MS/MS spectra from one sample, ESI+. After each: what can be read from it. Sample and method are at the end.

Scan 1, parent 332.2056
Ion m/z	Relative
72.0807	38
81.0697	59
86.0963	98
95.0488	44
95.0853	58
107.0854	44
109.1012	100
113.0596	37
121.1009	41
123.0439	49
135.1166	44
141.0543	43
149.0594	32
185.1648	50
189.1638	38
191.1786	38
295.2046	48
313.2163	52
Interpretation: Ion formula probably C16H30NO6+. A better scan would help confirm this. Estimated probability 0.79. RT 0.7 min.
Assigned peaks: 72.0807 C4H10N+ | 81.0697 C6H9+ | 86.0963 C5H12N+ | 95.0488 C6H7O+ | 95.0853 C7H11+ | 107.0854 C8H11+ | 109.1012 C8H13+ | 113.0596 C6H9O2+ | 121.1009 C9H13+ | 123.0439 C7H7O2+ | 135.1166 C10H15+ (C6H15NO6 lost) | 141.0543 C7H9O3+ (C9H21NO3 lost) | 149.0594 C9H9O2+ (C7H21NO4 lost) | 189.1638 C14H21+ (C2H9NO6 lost) | 191.1786 C14H23+ (C2H7NO6 lost)

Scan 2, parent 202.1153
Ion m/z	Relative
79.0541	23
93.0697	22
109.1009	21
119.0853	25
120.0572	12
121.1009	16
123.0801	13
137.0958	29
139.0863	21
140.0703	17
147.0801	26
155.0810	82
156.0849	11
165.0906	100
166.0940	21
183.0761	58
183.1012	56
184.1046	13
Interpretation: C10H17O4+; most likely C10H16O4 as [M+H]+. No structure assigned. The selected precursor is its M+1 isotope peak. Estimated probability 0.81. RT 0.7 min.

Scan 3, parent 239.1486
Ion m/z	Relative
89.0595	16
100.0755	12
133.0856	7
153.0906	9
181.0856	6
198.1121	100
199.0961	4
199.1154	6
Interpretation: Ion formula probably C10H23O6+. Much of the strong signal is not assigned to this ion. RT 0.7 min.

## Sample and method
Organism: Alternaria
Acquired on: Q Exactive
Extract: ethyl acetate
Material: fungal culture extract
Time: 3 weeks
Method: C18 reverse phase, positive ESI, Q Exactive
Project: Chemical and Genetic Fungal Diversity
Accession: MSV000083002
